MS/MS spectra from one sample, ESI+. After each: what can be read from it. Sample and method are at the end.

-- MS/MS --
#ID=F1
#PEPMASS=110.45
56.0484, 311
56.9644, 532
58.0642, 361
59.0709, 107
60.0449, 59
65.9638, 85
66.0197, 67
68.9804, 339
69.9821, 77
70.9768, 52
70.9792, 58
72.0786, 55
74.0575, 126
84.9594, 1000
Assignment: Reads as inorganic or metal-containing ion. This scan alone may not settle the call. Confidence 0.78. Retention 2.9 min.

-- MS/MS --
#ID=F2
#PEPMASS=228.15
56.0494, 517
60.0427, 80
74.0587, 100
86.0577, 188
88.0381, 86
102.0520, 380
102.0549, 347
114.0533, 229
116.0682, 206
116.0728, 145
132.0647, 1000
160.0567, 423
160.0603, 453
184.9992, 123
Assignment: Fragments with one fitting formula: 56.0494 C3H6N+. Retention 2.9 min.

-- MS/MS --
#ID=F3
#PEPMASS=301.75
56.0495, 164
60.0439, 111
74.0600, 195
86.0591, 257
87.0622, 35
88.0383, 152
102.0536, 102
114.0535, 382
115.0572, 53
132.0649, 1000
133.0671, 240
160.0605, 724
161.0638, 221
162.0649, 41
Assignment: Fragments with one fitting formula: 74.0600 C3H8NO+, 56.0495 C3H6N+. Retention 2.9 min.

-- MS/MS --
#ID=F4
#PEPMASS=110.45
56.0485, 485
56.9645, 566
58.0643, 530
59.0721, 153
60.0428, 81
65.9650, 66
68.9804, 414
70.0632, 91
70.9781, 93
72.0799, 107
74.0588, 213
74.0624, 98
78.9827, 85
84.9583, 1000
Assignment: Reads as inorganic or metal-containing ion. This scan alone may not settle the call. Confidence 0.78. Retention 2.9 min.

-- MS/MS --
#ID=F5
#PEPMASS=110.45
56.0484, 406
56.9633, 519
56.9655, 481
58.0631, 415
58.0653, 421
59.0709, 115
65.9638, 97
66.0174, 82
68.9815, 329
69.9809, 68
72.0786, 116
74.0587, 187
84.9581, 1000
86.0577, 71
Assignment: Reads as inorganic or metal-containing ion. This scan alone may not settle the call. Confidence 0.78. Retention 2.9 min.

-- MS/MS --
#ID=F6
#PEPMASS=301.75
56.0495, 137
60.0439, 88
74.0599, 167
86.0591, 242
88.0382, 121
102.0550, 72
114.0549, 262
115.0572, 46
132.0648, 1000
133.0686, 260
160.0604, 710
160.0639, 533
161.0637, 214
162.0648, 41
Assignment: Fragments with one fitting formula: 74.0599 C3H8NO+, 56.0495 C3H6N+. Retention 2.9 min.

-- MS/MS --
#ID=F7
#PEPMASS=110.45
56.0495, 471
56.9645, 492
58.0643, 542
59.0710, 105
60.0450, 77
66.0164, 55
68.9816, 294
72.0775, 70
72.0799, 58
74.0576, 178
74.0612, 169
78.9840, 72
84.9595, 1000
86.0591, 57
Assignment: Reads as inorganic or metal-containing ion. This scan alone may not settle the call. Confidence 0.78. Retention 2.9 min.

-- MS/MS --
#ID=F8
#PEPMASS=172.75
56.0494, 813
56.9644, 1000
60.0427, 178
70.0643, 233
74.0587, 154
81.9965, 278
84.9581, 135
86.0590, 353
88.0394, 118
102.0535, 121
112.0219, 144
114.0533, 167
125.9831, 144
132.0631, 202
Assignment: No confident match or formula. Retention 2.9 min.

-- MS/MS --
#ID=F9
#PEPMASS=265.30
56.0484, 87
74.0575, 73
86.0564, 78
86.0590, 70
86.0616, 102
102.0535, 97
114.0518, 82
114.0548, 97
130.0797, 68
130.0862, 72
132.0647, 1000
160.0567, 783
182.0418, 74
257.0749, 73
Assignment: Unknown. Retention 2.9 min.

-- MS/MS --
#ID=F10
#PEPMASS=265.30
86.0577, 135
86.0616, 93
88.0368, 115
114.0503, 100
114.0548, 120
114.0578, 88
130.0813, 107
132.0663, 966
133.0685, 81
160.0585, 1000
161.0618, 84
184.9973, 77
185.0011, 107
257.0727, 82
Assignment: No confident match or formula. Retention 2.9 min.

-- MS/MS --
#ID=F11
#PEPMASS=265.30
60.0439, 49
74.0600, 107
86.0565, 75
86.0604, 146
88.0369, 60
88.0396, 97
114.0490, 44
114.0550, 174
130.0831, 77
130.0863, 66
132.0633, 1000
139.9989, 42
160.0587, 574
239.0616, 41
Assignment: No confident match or formula. Retention 2.9 min.

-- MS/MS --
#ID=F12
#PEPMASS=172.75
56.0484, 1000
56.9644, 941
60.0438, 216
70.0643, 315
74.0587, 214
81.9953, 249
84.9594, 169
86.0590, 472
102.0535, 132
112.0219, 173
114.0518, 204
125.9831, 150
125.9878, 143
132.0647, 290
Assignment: Unassigned. Retention 2.9 min.

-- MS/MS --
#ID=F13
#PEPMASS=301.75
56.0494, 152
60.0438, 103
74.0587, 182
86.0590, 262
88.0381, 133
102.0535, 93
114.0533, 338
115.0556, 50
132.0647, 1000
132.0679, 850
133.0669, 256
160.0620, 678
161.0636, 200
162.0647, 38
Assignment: Fragments with one fitting formula: 56.0494 C3H6N+. Retention 2.9 min.

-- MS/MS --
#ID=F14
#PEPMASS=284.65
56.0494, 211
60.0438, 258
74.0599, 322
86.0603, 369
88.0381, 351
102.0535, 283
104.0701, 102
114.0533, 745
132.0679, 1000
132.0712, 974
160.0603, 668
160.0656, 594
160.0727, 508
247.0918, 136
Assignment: Fragments with one fitting formula: 74.0599 C3H8NO+, 56.0494 C3H6N+. Retention 2.9 min.

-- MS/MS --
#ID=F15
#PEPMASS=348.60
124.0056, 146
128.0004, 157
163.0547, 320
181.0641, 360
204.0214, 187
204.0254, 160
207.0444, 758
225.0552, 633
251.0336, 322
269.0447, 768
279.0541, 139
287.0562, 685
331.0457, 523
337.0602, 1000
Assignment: No annotation. Retention 2.9 min.

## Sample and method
Organism listed for the study: Water
Preparation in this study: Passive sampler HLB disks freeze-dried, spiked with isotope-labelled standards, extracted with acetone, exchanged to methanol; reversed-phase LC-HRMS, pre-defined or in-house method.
Material: drinking water passive sampler extract
Method: in-house method, reversed-phase LC-HRMS
Accession: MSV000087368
